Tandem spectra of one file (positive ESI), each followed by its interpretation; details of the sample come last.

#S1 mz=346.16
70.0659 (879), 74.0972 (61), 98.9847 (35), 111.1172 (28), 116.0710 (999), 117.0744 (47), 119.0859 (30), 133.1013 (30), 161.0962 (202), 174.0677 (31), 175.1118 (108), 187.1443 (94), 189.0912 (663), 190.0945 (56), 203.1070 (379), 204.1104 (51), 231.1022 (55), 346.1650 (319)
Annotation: Small ions: 116.0710 C5H10NO2+, 74.0972 C4H12N+, 70.0659 C4H8N+. Commonly read as 70.0659 (proline immonium), though other structures fit. No formula scored well. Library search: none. RT = 1524 s

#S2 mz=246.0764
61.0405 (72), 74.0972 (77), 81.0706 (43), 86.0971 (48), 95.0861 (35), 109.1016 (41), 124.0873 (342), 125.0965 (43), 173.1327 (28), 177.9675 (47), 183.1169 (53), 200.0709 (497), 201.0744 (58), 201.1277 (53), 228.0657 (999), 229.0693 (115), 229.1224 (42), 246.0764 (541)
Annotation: Small ions: 124.0873 C6H10N3+, 74.0972 C4H12N+. No formula scored well. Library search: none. RT = 1530 s

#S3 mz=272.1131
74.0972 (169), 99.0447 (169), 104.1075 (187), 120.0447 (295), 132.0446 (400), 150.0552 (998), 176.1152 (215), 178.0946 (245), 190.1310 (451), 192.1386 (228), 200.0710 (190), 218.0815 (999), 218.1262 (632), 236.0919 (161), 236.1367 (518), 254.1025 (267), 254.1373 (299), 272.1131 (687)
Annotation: Small ions: 104.1075 C5H14NO+, 99.0447 C5H7O2+, 74.0972 C4H12N+. Commonly read as 104.1075 (choline), though other structures fit. No formula scored well. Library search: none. RT = 1531 s

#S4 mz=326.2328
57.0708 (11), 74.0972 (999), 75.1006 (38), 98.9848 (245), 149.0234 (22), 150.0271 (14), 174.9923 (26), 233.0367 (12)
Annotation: Small ions: 74.0972 C4H12N+. No formula scored well. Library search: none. RT = 1532 s

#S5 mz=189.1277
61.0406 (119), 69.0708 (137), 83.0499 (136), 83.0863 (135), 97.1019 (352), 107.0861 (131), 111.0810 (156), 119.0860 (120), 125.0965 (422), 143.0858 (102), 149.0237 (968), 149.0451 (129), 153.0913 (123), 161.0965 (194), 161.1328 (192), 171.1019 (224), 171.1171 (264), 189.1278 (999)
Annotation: Small ions: 171.1171 C13H15+, 161.1328 C12H17+, 143.0858 C11H11+, 119.0860 C9H11+, 111.0810 C7H11O+, 107.0861 C8H11+, 97.1019 C7H13+, 83.0863 C6H11+, 83.0499 C5H7O+, 69.0708 C5H9+. No formula scored well. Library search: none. RT = 1532 s

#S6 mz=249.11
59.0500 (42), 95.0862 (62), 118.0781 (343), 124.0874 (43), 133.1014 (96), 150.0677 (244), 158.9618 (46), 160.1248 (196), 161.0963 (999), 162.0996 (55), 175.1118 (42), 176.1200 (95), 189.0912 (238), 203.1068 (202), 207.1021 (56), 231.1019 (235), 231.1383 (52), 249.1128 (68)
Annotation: Small ions: 133.1014 C10H13+, 95.0862 C7H11+. No formula scored well. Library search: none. RT = 1535 s

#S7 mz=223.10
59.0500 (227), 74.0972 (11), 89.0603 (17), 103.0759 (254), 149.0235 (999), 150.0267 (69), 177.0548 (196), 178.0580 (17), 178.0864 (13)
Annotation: Small ions: 103.0759 C5H11O2+, 59.0500 C3H7O+. No formula scored well. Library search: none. RT = 1535 s

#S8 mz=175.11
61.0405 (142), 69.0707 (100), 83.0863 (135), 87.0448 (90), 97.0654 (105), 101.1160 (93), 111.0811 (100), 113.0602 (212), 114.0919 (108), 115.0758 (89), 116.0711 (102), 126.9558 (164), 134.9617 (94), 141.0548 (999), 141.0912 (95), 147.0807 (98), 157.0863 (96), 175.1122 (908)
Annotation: Small ions: 116.0711 C5H10NO2+, 115.0758 C6H11O2+, 114.0919 C6H12NO+, 113.0602 C6H9O2+, 111.0811 C7H11O+, 97.0654 C6H9O+, 87.0448 C4H7O2+, 83.0863 C6H11+, 69.0707 C5H9+. No formula scored well. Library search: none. RT = 1538 s

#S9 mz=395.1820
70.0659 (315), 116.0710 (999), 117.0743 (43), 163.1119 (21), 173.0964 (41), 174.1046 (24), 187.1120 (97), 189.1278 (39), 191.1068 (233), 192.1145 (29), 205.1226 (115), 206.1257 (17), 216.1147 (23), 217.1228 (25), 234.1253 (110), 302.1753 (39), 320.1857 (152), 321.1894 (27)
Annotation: Small ions: 116.0710 C5H10NO2+, 70.0659 C4H8N+. Commonly read as 70.0659 (proline immonium), though other structures fit. No formula scored well. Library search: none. RT = 1541 s

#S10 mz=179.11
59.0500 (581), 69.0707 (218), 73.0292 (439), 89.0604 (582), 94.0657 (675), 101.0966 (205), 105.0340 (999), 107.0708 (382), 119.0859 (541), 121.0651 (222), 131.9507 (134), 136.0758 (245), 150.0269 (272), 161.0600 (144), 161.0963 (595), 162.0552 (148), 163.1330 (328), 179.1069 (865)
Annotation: Small ions: 101.0966 C6H13O+, 89.0604 C4H9O2+, 59.0500 C3H7O+. Commonly read as 89.0604 (polyethylene glycol unit), though other structures fit. No formula scored well. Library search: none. RT = 1542 s

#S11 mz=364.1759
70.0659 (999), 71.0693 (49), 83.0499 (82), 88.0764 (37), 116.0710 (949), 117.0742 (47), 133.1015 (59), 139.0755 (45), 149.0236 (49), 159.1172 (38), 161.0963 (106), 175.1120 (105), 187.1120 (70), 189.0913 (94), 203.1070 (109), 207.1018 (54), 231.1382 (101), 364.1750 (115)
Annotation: Small ions: 133.1015 C10H13+, 116.0710 C5H10NO2+, 83.0499 C5H7O+, 70.0659 C4H8N+. Commonly read as 70.0659 (proline immonium), though other structures fit. No formula scored well. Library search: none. RT = 1543 s

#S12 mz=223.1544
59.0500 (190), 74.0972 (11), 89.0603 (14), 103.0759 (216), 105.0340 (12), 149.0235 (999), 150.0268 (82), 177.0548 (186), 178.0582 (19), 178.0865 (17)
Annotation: Small ions: 103.0759 C5H11O2+, 59.0500 C3H7O+. No formula scored well. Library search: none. RT = 1544 s

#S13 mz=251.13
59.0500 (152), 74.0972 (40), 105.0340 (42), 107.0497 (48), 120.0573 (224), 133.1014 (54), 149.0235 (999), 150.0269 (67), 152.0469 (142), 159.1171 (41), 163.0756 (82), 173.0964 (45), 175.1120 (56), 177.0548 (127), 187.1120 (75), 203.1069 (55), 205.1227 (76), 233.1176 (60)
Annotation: Small ions: 133.1014 C10H13+, 59.0500 C3H7O+. No formula scored well. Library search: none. RT = 1548 s

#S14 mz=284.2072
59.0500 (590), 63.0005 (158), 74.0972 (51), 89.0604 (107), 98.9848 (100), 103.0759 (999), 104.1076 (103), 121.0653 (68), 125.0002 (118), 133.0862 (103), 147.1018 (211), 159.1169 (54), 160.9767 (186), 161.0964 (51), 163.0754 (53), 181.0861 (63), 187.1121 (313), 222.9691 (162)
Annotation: Small ions: 104.1076 C5H14NO+, 74.0972 C4H12N+, 59.0500 C3H7O+. No formula scored well. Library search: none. RT = 1549 s

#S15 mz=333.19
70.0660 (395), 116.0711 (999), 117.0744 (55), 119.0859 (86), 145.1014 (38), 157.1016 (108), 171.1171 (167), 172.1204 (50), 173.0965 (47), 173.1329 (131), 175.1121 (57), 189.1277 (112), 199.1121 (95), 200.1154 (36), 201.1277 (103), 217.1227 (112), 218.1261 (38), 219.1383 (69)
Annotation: Small ions: 171.1171 C13H15+, 157.1016 C12H13+, 119.0859 C9H11+, 116.0711 C5H10NO2+, 70.0660 C4H8N+. Commonly read as 70.0660 (proline immonium), though other structures fit. No formula scored well. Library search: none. RT = 1550 s

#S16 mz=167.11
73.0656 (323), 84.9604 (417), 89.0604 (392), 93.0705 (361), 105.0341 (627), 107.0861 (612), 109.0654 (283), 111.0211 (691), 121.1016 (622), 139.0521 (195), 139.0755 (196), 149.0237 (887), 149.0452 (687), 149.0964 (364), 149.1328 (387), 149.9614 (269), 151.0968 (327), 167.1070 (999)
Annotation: No formula scored well. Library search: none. RT = 1553 s

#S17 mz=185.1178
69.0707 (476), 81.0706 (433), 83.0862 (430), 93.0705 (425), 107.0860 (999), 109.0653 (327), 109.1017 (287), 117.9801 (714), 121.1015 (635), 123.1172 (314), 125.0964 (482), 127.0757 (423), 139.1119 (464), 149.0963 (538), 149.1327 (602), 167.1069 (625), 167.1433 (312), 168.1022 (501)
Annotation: Small ions: 123.1172 C9H15+, 121.1015 C9H13+, 109.1017 C8H13+, 109.0653 C7H9O+, 107.0860 C8H11+, 93.0705 C7H9+, 83.0862 C6H11+, 81.0706 C6H9+, 69.0707 C5H9+. No formula scored well. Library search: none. RT = 1555 s

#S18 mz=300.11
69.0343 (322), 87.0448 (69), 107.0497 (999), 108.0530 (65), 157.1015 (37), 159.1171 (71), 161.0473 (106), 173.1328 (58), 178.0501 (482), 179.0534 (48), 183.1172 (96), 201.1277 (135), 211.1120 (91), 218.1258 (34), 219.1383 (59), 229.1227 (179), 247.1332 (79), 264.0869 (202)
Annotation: Small ions: 107.0497 C7H7O+, 87.0448 C4H7O2+, 69.0343 C4H5O+. No formula scored well. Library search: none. RT = 1558 s

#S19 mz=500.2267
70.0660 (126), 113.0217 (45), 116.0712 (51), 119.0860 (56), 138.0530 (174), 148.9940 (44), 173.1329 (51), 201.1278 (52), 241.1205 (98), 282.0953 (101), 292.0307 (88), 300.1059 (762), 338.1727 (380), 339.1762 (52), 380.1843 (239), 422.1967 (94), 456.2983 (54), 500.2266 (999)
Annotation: Small ions: 119.0860 C9H11+, 116.0712 C5H10NO2+, 70.0660 C4H8N+. Commonly read as 70.0660 (proline immonium), though other structures fit. No formula scored well. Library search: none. RT = 1559 s

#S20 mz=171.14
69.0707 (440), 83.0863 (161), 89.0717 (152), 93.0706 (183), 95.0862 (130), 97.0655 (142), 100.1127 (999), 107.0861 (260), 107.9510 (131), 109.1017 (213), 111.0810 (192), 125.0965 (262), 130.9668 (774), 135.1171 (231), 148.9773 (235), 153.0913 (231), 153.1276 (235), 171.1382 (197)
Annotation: Small ions: 125.0965 C8H13O+, 111.0810 C7H11O+, 109.1017 C8H13+, 97.0655 C6H9O+, 95.0862 C7H11+, 83.0863 C6H11+, 69.0707 C5H9+. No formula scored well. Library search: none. RT = 1559 s

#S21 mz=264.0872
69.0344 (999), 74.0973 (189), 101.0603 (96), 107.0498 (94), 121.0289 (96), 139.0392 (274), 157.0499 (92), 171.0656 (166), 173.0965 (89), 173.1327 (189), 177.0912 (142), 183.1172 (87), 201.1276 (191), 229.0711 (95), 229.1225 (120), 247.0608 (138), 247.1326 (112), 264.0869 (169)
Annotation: Small ions: 107.0498 C7H7O+, 101.0603 C5H9O2+, 69.0344 C4H5O+. No formula scored well. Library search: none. RT = 1564 s

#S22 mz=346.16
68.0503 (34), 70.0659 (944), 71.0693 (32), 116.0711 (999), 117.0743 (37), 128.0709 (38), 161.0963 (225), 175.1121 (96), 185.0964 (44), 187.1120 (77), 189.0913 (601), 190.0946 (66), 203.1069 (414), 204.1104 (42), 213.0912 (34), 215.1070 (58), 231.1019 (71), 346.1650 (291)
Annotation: Small ions: 116.0711 C5H10NO2+, 70.0659 C4H8N+. Commonly read as 70.0659 (proline immonium), though other structures fit. No formula scored well. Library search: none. RT = 1565 s

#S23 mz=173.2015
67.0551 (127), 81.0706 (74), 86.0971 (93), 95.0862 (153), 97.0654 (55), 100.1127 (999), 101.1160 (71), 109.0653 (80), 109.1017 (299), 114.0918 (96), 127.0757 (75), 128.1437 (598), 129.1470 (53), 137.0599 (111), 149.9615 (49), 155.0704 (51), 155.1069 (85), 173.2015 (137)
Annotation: Small ions: 128.1437 C8H18N+, 100.1127 C6H14N+, 86.0971 C5H12N+. No formula scored well. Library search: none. RT = 1566 s

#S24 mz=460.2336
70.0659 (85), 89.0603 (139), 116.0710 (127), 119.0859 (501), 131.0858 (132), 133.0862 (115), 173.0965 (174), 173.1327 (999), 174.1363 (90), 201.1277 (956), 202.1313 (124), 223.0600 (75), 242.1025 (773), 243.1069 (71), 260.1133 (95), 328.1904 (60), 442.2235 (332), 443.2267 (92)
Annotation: Small ions: 131.0858 C10H11+, 119.0859 C9H11+, 116.0710 C5H10NO2+, 89.0603 C4H9O2+, 70.0659 C4H8N+. No formula scored well. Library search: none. RT = 1567 s

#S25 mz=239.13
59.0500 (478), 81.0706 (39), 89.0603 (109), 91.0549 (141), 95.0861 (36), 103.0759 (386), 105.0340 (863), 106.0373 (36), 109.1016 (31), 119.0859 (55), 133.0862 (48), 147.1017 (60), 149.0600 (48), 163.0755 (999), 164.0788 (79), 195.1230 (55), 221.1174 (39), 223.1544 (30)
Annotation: Small ions: 119.0859 C9H11+, 103.0759 C5H11O2+, 91.0549 C7H7+, 89.0603 C4H9O2+, 59.0500 C3H7O+. No formula scored well. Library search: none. RT = 1568 s

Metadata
Organism or sample type: Aspergillus aculeatus
Acquired on: Q Exactive
Study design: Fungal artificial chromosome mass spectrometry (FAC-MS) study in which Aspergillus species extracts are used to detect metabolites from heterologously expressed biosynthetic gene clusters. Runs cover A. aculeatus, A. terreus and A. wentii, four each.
Project: FAC-MS A terreus
Tags: FAC-MS
MassIVE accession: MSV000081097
